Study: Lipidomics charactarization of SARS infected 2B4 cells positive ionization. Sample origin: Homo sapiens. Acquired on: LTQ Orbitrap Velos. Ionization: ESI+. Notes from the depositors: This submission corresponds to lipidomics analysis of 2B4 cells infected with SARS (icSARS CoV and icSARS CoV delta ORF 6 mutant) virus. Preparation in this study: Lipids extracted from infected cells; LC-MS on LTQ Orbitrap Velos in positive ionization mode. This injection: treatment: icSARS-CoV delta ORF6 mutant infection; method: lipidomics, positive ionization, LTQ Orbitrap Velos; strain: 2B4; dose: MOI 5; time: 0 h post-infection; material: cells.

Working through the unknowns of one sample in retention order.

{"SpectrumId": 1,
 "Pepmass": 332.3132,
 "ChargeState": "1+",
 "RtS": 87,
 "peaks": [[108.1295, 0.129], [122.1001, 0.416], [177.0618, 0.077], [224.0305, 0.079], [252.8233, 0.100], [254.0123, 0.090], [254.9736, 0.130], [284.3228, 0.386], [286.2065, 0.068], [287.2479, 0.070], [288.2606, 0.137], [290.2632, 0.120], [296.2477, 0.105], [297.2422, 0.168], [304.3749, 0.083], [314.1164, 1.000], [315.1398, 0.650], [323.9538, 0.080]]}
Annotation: Ion formula probably C19H42NO3+. Much of the strong signal is not assigned to this ion.

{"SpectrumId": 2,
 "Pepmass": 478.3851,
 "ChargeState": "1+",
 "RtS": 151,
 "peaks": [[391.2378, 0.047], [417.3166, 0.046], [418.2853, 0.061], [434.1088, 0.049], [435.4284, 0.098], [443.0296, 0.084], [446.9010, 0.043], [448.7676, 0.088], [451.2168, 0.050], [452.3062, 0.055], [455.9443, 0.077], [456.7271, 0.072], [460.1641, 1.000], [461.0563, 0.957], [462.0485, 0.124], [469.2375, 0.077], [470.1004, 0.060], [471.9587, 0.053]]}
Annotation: Ion formula probably C29H52NO4+. Much of the strong signal is not assigned to this ion.

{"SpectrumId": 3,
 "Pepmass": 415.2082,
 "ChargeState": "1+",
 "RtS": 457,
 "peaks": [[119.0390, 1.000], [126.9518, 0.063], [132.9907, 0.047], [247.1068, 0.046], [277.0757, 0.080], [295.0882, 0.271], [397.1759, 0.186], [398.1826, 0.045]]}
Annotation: No confident formula. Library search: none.

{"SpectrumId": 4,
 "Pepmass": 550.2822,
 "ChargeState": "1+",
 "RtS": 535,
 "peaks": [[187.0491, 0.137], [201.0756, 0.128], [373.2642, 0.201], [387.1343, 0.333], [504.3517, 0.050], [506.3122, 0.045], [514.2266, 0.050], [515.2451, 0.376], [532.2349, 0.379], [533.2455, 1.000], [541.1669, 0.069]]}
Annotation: Ion formula C25H44NO12+; adduct and structure open. A better scan would help confirm this.

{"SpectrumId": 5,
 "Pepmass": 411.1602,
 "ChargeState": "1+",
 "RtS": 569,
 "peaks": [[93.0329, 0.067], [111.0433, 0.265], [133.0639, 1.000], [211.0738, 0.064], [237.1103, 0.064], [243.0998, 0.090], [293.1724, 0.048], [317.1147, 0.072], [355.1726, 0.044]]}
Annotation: Fragments with one fitting formula: 111.0433 C6H7O2+, 93.0329 C6H5O+. Tentative formulas, best first: C20H27O9+ (score 0.15, explains 89%). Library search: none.

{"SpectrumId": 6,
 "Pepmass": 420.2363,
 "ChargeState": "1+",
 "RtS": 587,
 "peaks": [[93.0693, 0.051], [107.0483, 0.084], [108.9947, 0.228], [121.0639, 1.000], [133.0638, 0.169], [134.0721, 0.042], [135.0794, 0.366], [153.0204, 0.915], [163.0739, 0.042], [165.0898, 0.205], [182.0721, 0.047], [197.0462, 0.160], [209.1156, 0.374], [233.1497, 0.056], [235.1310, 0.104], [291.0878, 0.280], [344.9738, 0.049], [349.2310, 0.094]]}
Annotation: [M+NH4]+ of C20H34O6S; a weak lead is entsufon, CC(C)(C)CC(C)(C)c1ccc(OCCOCCOCCS(=O)(=O)O)cc1 or something close to it. Class: Benzene and substituted derivatives.
Candidates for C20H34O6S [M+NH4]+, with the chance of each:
0.44 entsufon, CC(C)(C)CC(C)(C)c1ccc(OCCOCCOCCS(=O)(=O)O)cc1
0.56 other
Peak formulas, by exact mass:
291.0878: C12H19O6S+
209.1156: C12H17O3+
197.0462: C6H13O5S+
165.0898: C10H13O2+
163.0739: C10H11O2+
153.0204: C4H9O4S+
135.0794: C9H11O+
133.0638: C9H9O+
121.0639: C8H9O+
108.9947: C2H5O3S+
107.0483: C7H7O+
93.0693: C7H9+

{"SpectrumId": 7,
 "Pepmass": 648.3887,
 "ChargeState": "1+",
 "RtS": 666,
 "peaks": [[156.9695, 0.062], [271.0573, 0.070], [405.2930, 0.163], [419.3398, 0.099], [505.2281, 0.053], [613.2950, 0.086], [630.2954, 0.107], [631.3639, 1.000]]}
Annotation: Precursor loses NH3 to 631.3639. No confident formula. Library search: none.

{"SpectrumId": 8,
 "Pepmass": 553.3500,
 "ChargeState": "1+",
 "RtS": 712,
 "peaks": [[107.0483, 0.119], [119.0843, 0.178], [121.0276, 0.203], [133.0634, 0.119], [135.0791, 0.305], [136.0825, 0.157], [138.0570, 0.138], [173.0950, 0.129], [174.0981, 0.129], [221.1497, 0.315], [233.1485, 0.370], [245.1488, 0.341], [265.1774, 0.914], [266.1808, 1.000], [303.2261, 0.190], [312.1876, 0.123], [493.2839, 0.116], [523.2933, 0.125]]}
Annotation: Fragments with one fitting formula: 119.0843 C9H11+, 107.0483 C7H7O+. No confident formula. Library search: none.

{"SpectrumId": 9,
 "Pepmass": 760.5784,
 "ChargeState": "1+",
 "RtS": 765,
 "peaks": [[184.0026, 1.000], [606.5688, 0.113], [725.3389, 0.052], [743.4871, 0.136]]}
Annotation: Ion formula probably C42H83NO8P+. A better scan would help confirm this.

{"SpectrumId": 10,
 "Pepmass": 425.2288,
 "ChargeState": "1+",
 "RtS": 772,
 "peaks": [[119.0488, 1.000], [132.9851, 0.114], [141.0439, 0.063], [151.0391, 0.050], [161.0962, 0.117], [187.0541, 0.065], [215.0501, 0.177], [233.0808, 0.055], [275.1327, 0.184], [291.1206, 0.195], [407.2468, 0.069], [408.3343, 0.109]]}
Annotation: Ion formula probably C26H33O5+.
Peak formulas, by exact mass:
291.1206: C16H19O5+
119.0488: C8H7O+

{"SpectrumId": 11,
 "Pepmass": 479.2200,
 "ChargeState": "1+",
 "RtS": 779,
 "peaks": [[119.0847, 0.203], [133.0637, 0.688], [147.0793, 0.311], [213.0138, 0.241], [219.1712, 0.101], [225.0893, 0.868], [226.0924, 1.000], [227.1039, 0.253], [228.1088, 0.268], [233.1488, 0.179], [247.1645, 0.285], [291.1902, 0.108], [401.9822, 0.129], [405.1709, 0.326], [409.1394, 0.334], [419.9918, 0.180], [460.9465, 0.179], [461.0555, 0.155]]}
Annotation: Fragments with one fitting formula: 119.0847 C9H11+. No confident formula. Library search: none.

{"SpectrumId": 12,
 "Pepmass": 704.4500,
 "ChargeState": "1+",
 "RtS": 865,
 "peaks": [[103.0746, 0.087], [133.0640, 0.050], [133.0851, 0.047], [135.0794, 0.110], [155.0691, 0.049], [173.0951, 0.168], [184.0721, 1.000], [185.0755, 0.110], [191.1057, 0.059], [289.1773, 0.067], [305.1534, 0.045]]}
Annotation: Fragments with one fitting formula: 135.0794 C9H11O+, 103.0746 C5H11O2+. No confident formula. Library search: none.

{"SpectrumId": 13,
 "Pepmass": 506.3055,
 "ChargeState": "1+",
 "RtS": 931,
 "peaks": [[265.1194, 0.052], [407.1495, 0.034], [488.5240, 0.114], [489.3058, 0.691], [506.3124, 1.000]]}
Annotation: Tentative formulas, best first: C28H44NO7+ (score 0.08, explains 47%). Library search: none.

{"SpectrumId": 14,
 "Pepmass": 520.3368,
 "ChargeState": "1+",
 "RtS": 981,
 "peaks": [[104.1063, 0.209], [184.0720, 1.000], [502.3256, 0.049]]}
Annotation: C26H51NO7P+; most likely C26H50NO7P as [M+H]+. No structure assigned. Class: Glycerophospholipids.
Peak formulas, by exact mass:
502.3256: C26H49NO6P+
184.0720: C5H15NO4P+
104.1063: C5H14NO+

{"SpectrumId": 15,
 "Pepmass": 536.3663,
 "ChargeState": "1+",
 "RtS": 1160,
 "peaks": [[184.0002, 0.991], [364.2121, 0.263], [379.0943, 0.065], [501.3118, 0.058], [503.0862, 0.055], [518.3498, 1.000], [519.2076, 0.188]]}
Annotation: Ion formula probably C27H55NO7P+.

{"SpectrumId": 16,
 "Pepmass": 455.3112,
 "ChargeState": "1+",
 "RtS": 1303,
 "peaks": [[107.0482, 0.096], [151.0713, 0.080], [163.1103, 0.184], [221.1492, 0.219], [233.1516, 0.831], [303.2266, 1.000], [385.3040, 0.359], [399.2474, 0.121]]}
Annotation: Fragments with one fitting formula: 163.1103 C11H15O+, 107.0482 C7H7O+. No confident formula. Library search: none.

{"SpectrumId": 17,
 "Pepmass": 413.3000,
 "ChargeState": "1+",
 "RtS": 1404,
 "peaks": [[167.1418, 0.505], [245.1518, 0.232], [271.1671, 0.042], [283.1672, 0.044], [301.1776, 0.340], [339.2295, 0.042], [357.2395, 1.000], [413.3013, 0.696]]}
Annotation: Tentative formulas, best first: C27H41O3+ (score 0.88, explains 100%). If C27H41O3+: assigned ions: 357.2395 C23H33O3+, 339.2295 C23H31O2+, 301.1776 C19H25O3+, 283.1672 C19H23O2+, 271.1671 C18H23O2+, 245.1518 C16H21O2+, 167.1418 C11H19O+. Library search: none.

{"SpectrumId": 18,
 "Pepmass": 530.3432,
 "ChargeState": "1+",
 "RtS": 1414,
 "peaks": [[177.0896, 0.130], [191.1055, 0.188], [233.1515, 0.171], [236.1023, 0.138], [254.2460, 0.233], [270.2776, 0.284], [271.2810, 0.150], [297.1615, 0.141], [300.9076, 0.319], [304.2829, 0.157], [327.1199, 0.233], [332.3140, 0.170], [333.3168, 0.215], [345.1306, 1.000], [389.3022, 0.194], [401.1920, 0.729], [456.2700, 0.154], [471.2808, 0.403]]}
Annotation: Ion formula probably C31H48NO6+.
Peak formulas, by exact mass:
456.2700: C27H38NO5+
401.1920: C23H29O6+
389.3022: C25H41O3+
345.1306: C19H21O6+
332.3140: C19H42NO3+
304.2829: C17H38NO3+
270.2776: C17H36NO+
254.2460: C16H32NO+
236.1023: C13H16O4+•
233.1515: C15H21O2+
191.1055: C12H15O2+
177.0896: C11H13O2+

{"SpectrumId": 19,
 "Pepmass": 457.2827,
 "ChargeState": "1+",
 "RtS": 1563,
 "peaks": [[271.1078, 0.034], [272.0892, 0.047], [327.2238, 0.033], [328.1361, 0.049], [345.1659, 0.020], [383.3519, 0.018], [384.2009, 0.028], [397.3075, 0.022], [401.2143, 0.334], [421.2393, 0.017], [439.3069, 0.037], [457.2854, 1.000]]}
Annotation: Ion formula probably C28H42O3P+. This ion alone may not settle the call.

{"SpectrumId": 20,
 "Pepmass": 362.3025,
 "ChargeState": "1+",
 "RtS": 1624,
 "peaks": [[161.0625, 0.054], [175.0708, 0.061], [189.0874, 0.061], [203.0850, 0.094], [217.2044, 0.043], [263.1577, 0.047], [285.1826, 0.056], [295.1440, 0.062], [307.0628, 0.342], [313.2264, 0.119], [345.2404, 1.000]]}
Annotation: Ion formula probably C23H40NO2+. Much of the strong signal is not assigned to this ion.

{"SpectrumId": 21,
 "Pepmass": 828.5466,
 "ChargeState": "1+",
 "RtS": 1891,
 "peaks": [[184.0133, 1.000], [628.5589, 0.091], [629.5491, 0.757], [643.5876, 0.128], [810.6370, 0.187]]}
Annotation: Ion formula probably C48H79NO8P+.
Peak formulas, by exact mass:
629.5491: C44H71NO+•

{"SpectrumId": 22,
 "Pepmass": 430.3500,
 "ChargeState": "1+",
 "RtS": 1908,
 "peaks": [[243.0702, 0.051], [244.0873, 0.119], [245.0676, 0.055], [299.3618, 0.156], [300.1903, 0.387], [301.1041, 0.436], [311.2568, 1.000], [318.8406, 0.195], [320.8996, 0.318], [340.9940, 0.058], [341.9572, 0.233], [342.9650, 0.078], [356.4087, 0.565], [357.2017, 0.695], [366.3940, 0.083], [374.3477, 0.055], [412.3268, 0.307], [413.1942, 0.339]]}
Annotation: Ion formula probably C24H48NO5+. Much of the strong signal is not assigned to this ion.

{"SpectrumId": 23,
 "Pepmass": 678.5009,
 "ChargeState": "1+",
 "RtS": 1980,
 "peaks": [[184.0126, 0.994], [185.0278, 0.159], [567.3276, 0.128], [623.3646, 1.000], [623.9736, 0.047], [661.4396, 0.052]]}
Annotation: Ion formula C36H73NO8P+; adduct and structure open.

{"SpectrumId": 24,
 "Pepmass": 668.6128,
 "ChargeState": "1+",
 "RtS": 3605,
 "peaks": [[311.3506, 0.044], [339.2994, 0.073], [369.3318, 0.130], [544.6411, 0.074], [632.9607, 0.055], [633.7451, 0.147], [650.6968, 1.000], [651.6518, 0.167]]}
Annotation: Ion formula probably C41H82NO5+. Much of the strong signal is not assigned to this ion.

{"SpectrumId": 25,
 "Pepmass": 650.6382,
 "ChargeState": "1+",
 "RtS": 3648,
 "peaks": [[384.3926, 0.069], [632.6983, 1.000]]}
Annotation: Ion formula probably C42H84NO3+. Much of the strong signal is not assigned to this ion.
